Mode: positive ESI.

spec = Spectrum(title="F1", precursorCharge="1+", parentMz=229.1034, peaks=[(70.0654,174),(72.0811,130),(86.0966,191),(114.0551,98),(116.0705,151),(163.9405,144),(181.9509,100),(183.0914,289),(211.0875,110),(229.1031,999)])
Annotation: No annotation. Observed at 117 s.

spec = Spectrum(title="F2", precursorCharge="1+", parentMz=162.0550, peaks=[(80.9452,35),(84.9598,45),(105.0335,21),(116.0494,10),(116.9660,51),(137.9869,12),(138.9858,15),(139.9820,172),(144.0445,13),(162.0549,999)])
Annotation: Reads as magnesium adduct ion (MgC3H12N3OS+). Observed at 118 s.

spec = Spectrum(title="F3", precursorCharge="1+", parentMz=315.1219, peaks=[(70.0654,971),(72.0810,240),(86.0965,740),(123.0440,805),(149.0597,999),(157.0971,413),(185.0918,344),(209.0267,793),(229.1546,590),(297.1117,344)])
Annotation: Precursor loses H2O to 297.1117. Small ions: 86.0965 C5H12N+, 72.0810 C4H10N+, 70.0654 C4H8N+. Commonly read as 86.0965 (leucine or isoleucine immonium), 70.0654 (proline immonium), though other structures fit. Observed at 118 s.

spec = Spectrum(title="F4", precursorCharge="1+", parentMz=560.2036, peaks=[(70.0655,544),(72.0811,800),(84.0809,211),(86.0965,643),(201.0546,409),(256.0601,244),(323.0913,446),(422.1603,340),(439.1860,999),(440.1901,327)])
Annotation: Small ions: 86.0965 C5H12N+, 84.0809 C5H10N+, 72.0811 C4H10N+, 70.0655 C4H8N+. Commonly read as 86.0965 (leucine or isoleucine immonium), 84.0809 (lysine or pipecolate immonium), 70.0655 (proline immonium), though other structures fit. Observed at 114 s.

spec = Spectrum(title="F5", precursorCharge="1+", parentMz=538.2179, peaks=[(70.0655,383,"C4H8N+"),(72.0811,999,"C4H10N+"),(86.0965,348,"C5H12N+"),(206.1173,192,"C12H16NO2+"),(213.1230,170,"C10H17N2O3+"),(302.0685,615,"C12H16NO6S+"),(310.1743,171),(373.1431,204),(390.1681,309),(538.2205,350,"C25H36N3O8S+ precursor")])
Annotation: Ion C25H36N3O8S+, likely [M+H]+ of C25H35N3O8S; structure open. This scan alone may not settle the call. Observed at 115 s.

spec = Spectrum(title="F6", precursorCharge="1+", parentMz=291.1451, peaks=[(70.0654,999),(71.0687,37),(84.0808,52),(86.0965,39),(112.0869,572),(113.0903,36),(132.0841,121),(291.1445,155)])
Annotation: Candidate ion formulas, none certain: C14H19N4O3+ 0.72. The first would be C14H18N4O3 as [M+H]+. If C14H19N4O3+: main product ions: 112.0869 C5H10N3+, 84.0808 C5H10N+, 70.0654 C4H8N+. Observed at 113 s.

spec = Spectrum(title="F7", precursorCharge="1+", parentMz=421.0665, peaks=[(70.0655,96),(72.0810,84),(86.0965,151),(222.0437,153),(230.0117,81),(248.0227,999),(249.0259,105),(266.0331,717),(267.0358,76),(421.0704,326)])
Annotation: Small ions: 86.0965 C5H12N+, 72.0810 C4H10N+, 70.0655 C4H8N+. Commonly read as 86.0965 (leucine or isoleucine immonium), though other structures fit. Candidate ion formulas, none certain: C13H19N4O8P2+ 0.20. Observed at 121 s.

spec = Spectrum(title="F8", precursorCharge="1+", parentMz=384.1289, peaks=[(85.0285,125,"C4H5O2+"),(86.0965,48,"C5H12N+"),(97.0284,48,"C5H5O2+"),(162.0549,999,"C9H8NO2+"),(163.0585,83),(190.0498,378,"C10H8NO3+ (C7H14O6 lost)"),(191.0533,48),(204.0657,48,"C11H10NO3+ (C6H12O6 lost)"),(222.0761,485,"C11H12NO4+ (C6H10O5 lost)"),(223.0795,57)])
Annotation: Ion C17H22NO9+, likely [M+H]+ of C17H21NO9; structure open. Observed at 121 s.

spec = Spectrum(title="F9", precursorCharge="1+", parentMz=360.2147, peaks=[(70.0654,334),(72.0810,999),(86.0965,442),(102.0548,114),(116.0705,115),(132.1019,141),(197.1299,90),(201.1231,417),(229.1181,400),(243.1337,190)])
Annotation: Small ions: 116.0705 C5H10NO2+, 102.0548 C4H8NO2+, 86.0965 C5H12N+, 72.0810 C4H10N+, 70.0654 C4H8N+. Commonly read as 86.0965 (leucine or isoleucine immonium), 70.0654 (proline immonium), though other structures fit. Observed at 119 s.

spec = Spectrum(title="F10", precursorCharge="1+", parentMz=259.0822, peaks=[(70.0653,35),(72.0809,33),(84.0807,31),(86.0965,66),(170.0714,31,"C10H8N3+ (C2H3NO3 lost)"),(188.0815,102,"C10H10N3O+ (C2HNO2 lost)"),(195.1492,25),(216.0768,27,"C11H10N3O2+ (HNCO lost)"),(232.0714,123,"C11H10N3O3+ (HCN lost)"),(259.0821,999,"C12H11N4O3+ precursor")])
Annotation: Ion C12H11N4O3+, likely [M+H]+ of C12H10N4O3; structure open. Class: Pteridines and derivatives. Observed at 116 s.
Structure candidates for C12H10N4O3 [M+H]+, most likely first: 11-hydroxylumichrome, Cc1cc2nc3[nH]c(=O)[nH]c(=O)c3nc2cc1CO (0.17); 8-methoxy-7-methyl-1H-benzo[g]pteridine-2,4-dione, COc1cc2nc3[nH]c(=O)[nH]c(=O)c3nc2cc1C (0.04); 8-(hydroxymethyl)-7-methyl-1H-benzo[g]pteridine-2,4-dione, Cc1cc2nc3c(=O)[nH]c(=O)nc-3[nH]c2cc1CO (in silico) (0.03); none of these (0.76)

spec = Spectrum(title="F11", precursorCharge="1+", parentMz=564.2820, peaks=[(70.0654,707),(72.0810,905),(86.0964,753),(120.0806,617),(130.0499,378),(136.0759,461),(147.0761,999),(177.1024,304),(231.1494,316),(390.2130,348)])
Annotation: Small ions: 147.0761 C5H11N2O3+, 136.0759 C8H10NO+, 130.0499 C5H8NO3+, 120.0806 C8H10N+, 86.0964 C5H12N+, 72.0810 C4H10N+, 70.0654 C4H8N+. Commonly read as 136.0759 (tyrosine immonium), 120.0806 (phenylalanine immonium), 86.0964 (leucine or isoleucine immonium), though other structures fit. Observed at 113 s.

spec = Spectrum(title="F12", precursorCharge="1+", parentMz=307.0846, peaks=[(93.0335,43,"C6H5O+"),(120.0443,71,"C7H6NO+ (C6H9N3O2S lost)"),(123.0790,106,"C6H9N3+•"),(124.0869,308,"C6H10N3+ (C7H5NO3S lost)"),(136.0392,103,"C7H6NO2+ (C6H9N3OS lost)"),(148.0504,96,"C7H6N3O+ (C6H9NO2S lost)"),(184.0062,230,"C7H6NO3S+ (C6H9N3 lost)"),(204.0437,368,"C6H10N3O3S+ (C7H5N lost)"),(241.1082,135,"C13H13N4O+ (H2O2S lost)"),(307.0851,999,"C13H15N4O3S+ precursor")])
Annotation: [M+H]+ of C13H14N4O3S, probably Cc1cc(C)nc(NS(=O)(=O)c2ccc(NC=O)cc2)n1. Class: Benzene and substituted derivatives. Observed at 119 s.
Structure candidates for C13H14N4O3S [M+H]+, most likely first: Cc1cc(C)nc(NS(=O)(=O)c2ccc(NC=O)cc2)n1 (0.73); none of these (0.27)

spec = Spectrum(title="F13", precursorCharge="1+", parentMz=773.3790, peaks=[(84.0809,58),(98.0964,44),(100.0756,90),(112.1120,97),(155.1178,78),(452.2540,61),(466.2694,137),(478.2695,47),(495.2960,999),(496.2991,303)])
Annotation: Small ions: 112.1120 C7H14N+, 84.0809 C5H10N+. Observed at 120 s.

spec = Spectrum(title="F14", precursorCharge="1+", parentMz=311.1458, peaks=[(70.0654,192,"C4H8N+"),(84.0808,93,"C5H10N+"),(86.0965,197,"C5H12N+"),(116.0706,90,"C5H10NO2+ (C7H9N5O2 lost)"),(136.0393,999,"C7H6NO2+ (C5H13N5O2 lost)"),(178.0579,126),(251.0910,560,"C11H13N3O4+•"),(252.0936,99),(266.0335,140),(311.1453,900,"C12H19N6O4+ precursor")])
Annotation: Ion formula probably C12H19N6O4+. This spectrum alone may not be enough to confirm it. Observed at 117 s.
Structure candidates for C6H9N3O2 [2M+H]+, most likely first: histidine, NC(Cc1c[nH]cn1)C(=O)O (0.30); none of these (0.70)

spec = Spectrum(title="F15", precursorCharge="1+", parentMz=554.2126, peaks=[(70.0654,439,"C4H8N+"),(72.0811,675,"C4H10N+"),(86.0966,260,"C5H12N+"),(100.0756,999,"C5H10NO+"),(222.1123,928,"C12H16NO3+"),(293.1843,197,"C16H25N2O3+"),(310.2104,250),(474.2596,798,"C25H36N3O6+ (SO3 lost)"),(475.2654,210),(537.3071,278)])
Annotation: Ion formula probably C25H36N3O9S+. This scan alone may not settle the call. Observed at 118 s.

spec = Spectrum(title="F16", precursorCharge="1+", parentMz=342.2386, peaks=[(70.0655,334,"C4H8N+"),(72.0811,94,"C4H10N+"),(84.0809,69,"C5H10N+"),(86.0965,999,"C5H12N+"),(116.0706,650,"C5H10NO2+"),(163.0750,77,"C10H11O2+ (C7H21N3O2 lost)"),(199.1803,410,"C11H23N2O+ (C6H9NO3 lost)"),(227.1753,157,"C12H23N2O2+ (C5H9NO2 lost)"),(229.1548,99,"C11H21N2O3+ (C6H11NO lost)"),(309.1440,116)])
Annotation: Tentatively Ile-Ile-Pro, CCC(C)C(N)C(=O)NC(C(=O)N1CCCC1C(=O)O)C(C)CC or a related isomer (C17H31N3O4, [M+H]+). Observed at 117 s.
Structure candidates for C17H31N3O4 [M+H]+, most likely first: Ile-Ile-Pro, CCC(C)C(N)C(=O)NC(C(=O)N1CCCC1C(=O)O)C(C)CC (0.25); Ile-Leu-Pro, CCC(C)C(N)C(=O)NC(CC(C)C)C(=O)N1CCCC1C(=O)O (0.08); Leu-Ile-Pro, CCC(C)C(NC(=O)C(N)CC(C)C)C(=O)N1CCCC1C(=O)O (0.05); Leu-Leu-Pro, CC(C)CC(N)C(=O)NC(CC(C)C)C(=O)N1CCCC1C(=O)O (0.05); none of these (0.57)

spec = Spectrum(title="F17", precursorCharge="1+", parentMz=229.0984, peaks=[(70.0654,50,"C4H8N+ (C9H5NO2 lost)"),(72.0809,32),(86.0965,47),(116.0706,47),(157.0830,35),(163.9399,51),(183.0915,614,"C12H11N2+ (CH2O2 lost)"),(184.0954,74),(188.0714,36,"C11H10NO2+ (C2H3N lost)"),(229.0988,999,"C13H13N2O2+ precursor")])
Annotation: Ion formula probably C13H13N2O2+. Observed at 114 s.
Structure candidates for C13H12N2O2 [M+H]+, most likely first: CC1=NC(C(=O)O)Cc2c1[nH]c1ccccc21 (0.32); none of these (0.68)

spec = Spectrum(title="F18", precursorCharge="1+", parentMz=377.2291, peaks=[(70.0654,999,"C4H8N+"),(72.0811,169,"C4H10N+"),(86.0965,634,"C5H12N+"),(120.0808,222,"C8H10N+"),(164.1070,305,"C10H14NO+"),(185.0919,345,"C8H13N2O3+ (C9H20O4 lost)"),(200.1281,499,"C10H18NO3+ (C7H15NO4 lost)"),(263.1392,226,"C14H19N2O3+ (C3H14O4 lost)"),(323.1960,878,"C17H27N2O4+ (3 H2O lost)"),(324.1998,178)])
Annotation: Ion C17H33N2O7+, likely [M+H]+ of C17H32N2O7; structure open. Observed at 117 s.

spec = Spectrum(title="F19", precursorCharge="1+", parentMz=328.2232, peaks=[(70.0654,999,"C4H8N+"),(72.0810,459,"C4H10N+"),(84.0808,157,"C5H10N+"),(86.0965,480,"C5H12N+"),(116.0705,463,"C5H10NO2+"),(130.0651,208,"C9H8N+ (C7H22N2O4 lost)"),(185.1648,177,"C10H21N2O+ (C6H9NO3 lost)"),(215.1394,217,"C10H19N2O3+ (C6H11NO lost)"),(229.1546,805,"C11H21N2O3+ (C5H9NO lost)"),(328.2221,148,"C16H30N3O4+ precursor")])
Annotation: Tentatively Leu-Val-Pro, CC(C)CC(N)C(=O)NC(C(=O)N1CCCC1C(=O)O)C(C)C or a related isomer (C16H29N3O4, [M+H]+). Class: Carboxylic acids and derivatives. Observed at 114 s.
Structure candidates for C16H29N3O4 [M+H]+, most likely first: Ile-Val-Pro, CCC(C)C(N)C(=O)NC(C(=O)N1CCCC1C(=O)O)C(C)C (0.14); Leu-Val-Pro, CC(C)CC(N)C(=O)NC(C(=O)N1CCCC1C(=O)O)C(C)C (0.06); Val-Ile-Pro, CCC(C)C(NC(=O)C(N)C(C)C)C(=O)N1CCCC1C(=O)O (0.06); none of these (0.74)

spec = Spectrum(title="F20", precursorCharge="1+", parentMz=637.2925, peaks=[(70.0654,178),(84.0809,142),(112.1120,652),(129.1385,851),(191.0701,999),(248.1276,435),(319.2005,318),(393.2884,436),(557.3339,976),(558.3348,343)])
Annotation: Precursor loses SO3 to 557.3339. Small ions: 129.1385 C7H17N2+, 112.1120 C7H14N+, 84.0809 C5H10N+, 70.0654 C4H8N+. Commonly read as 70.0654 (proline immonium), though other structures fit. Observed at 124 s.

spec = Spectrum(title="F21", precursorCharge="1+", parentMz=460.2785, peaks=[(70.0655,334,"C4H8N+"),(72.0811,298,"C4H10N+"),(84.0443,107,"C4H6NO+"),(86.0965,999,"C5H12N+"),(116.0704,199,"C5H10NO2+"),(129.1021,138,"C6H13N2O+"),(147.0764,135,"C5H11N2O3+"),(173.1279,147,"C8H17N2O2+"),(201.1228,137,"C9H17N2O3+"),(215.1389,138,"C10H19N2O3+")])
Annotation: Ion C20H38N5O7+, likely [M+H]+ of C20H37N5O7; structure open. This scan alone may not settle the call. Observed at 115 s.

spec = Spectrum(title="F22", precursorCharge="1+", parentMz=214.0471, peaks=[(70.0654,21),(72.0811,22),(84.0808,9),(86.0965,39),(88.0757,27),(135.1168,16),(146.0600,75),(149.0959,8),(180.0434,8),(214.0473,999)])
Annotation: Tentatively 5-hydroxyindole-3-acetic acid, O=C(O)Cc1c[nH]c2ccc(O)cc12 or a related isomer (C10H9NO3, [M+Na]+). Observed at 120 s.

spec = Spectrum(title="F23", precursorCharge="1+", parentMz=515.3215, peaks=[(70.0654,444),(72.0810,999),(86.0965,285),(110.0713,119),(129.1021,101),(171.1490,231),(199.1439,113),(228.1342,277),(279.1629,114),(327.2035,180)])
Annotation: Small ions: 86.0965 C5H12N+, 72.0810 C4H10N+, 70.0654 C4H8N+. Commonly read as 86.0965 (leucine or isoleucine immonium), 70.0654 (proline immonium), though other structures fit. Observed at 116 s.

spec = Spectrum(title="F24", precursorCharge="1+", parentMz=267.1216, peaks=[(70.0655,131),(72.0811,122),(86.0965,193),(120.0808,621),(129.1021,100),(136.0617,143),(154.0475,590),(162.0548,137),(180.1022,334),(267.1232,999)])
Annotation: Small ions: 120.0808 C8H10N+, 86.0965 C5H12N+, 72.0811 C4H10N+, 70.0655 C4H8N+. Commonly read as 120.0808 (phenylalanine immonium), 86.0965 (leucine or isoleucine immonium), 70.0655 (proline immonium), though other structures fit. Observed at 114 s.

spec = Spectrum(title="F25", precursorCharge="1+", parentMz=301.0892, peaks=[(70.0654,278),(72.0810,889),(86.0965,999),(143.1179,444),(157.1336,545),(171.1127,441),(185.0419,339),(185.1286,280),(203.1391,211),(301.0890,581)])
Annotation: Small ions: 86.0965 C5H12N+, 72.0810 C4H10N+, 70.0654 C4H8N+. Commonly read as 86.0965 (leucine or isoleucine immonium), 70.0654 (proline immonium), though other structures fit. Observed at 113 s.

spec = Spectrum(title="F26", precursorCharge="1+", parentMz=366.2028, peaks=[(70.0655,170,"C4H8N+"),(72.0811,160,"C4H10N+"),(86.0964,255,"C5H12N+"),(120.0807,90,"C8H10N+"),(136.0757,999,"C8H10NO+"),(137.0789,94),(173.1284,502,"C8H17N2O2+ (C10H11NO3 lost)"),(201.1232,104,"C9H17N2O3+ (C9H11NO2 lost)"),(207.1128,634,"C11H15N2O2+ (C7H13NO3 lost)"),(235.1077,130,"C12H15N2O3+ (C6H13NO2 lost)")])
Annotation: Tentatively Thr-Val-Phe, CC(C)C(NC(=O)C(N)C(C)O)C(=O)NC(Cc1ccccc1)C(=O)O or a related isomer (C18H27N3O5, [M+H]+). Class: Polypeptides. Observed at 122 s.
Structure candidates for C18H27N3O5 [M+H]+, most likely first: Thr-Val-Phe, CC(C)C(NC(=O)C(N)C(C)O)C(=O)NC(Cc1ccccc1)C(=O)O (0.57); Val-Thr-Phe, CC(C)C(N)C(=O)NC(C(=O)NC(Cc1ccccc1)C(=O)O)C(C)O (0.03); none of these (0.40)

spec = Spectrum(title="F27", precursorCharge="1+", parentMz=283.1078, peaks=[(70.0654,43,"C4H8N+"),(86.0965,40),(89.0597,49),(96.0444,96,"C5H6NO+ (C11H9NO2 lost)"),(118.0649,36),(144.0807,104,"C10H10N+ (C6H5NO3 lost)"),(146.0600,539,"C9H8NO+ (C7H7NO2 lost)"),(147.0633,47),(188.0705,999,"C11H10NO2+ (C5H5NO lost)"),(189.0739,122)])
Annotation: Ion formula C16H15N2O3+; adduct and structure open. This scan alone may not settle the call. Observed at 115 s.
Structure candidates for C16H15N2O3 [M]+, most likely first: O=C(O)C(Cc1c[nH]c2ccccc12)[n+]1cccc(O)c1 (in silico) (0.18); none of these (0.82)

spec = Spectrum(title="F28", precursorCharge="1+", parentMz=350.2097, peaks=[(70.0655,493,"C4H8N+"),(72.0811,278,"C4H10N+"),(84.0809,198,"C5H10N+"),(86.0965,999,"C5H12N+"),(116.0705,371,"C5H10NO2+"),(120.0808,616,"C8H10N+"),(123.0551,518,"C6H7N2O+"),(143.0814,296,"C6H11N2O2+"),(233.1646,220,"C14H21N2O+ (C4H7NO3 lost)"),(236.1398,174,"C12H18N3O2+ (C6H10O2 lost)")])
Annotation: Ion C18H28N3O4+, likely [M+H]+ of C18H27N3O4; structure open. Observed at 119 s.

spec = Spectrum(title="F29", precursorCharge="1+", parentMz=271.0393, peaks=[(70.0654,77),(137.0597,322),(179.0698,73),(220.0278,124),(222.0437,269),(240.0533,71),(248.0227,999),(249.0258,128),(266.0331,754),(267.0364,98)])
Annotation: Small ions: 70.0654 C4H8N+. Observed at 124 s.

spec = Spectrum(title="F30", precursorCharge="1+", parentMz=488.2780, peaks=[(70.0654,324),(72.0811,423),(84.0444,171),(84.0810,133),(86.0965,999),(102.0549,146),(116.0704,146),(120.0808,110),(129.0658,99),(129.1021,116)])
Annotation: Small ions: 129.0658 C5H9N2O2+, 120.0808 C8H10N+, 116.0704 C5H10NO2+, 102.0549 C4H8NO2+, 86.0965 C5H12N+, 84.0810 C5H10N+, 84.0444 C4H6NO+, 72.0811 C4H10N+, 70.0654 C4H8N+. Commonly read as 86.0965 (leucine or isoleucine immonium), 84.0444 (glutamate or glutamine fragment), 70.0654 (proline immonium), though other structures fit. Observed at 116 s.

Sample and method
Source: Mus musculus
Mass spectrometer: Q Exactive
Method: C18 UHPLC, Q Exactive, positive mode
Material: feces
Strain: C57BL/6N
Study: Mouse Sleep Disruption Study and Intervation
Tags: Sleep Disruption
MassIVE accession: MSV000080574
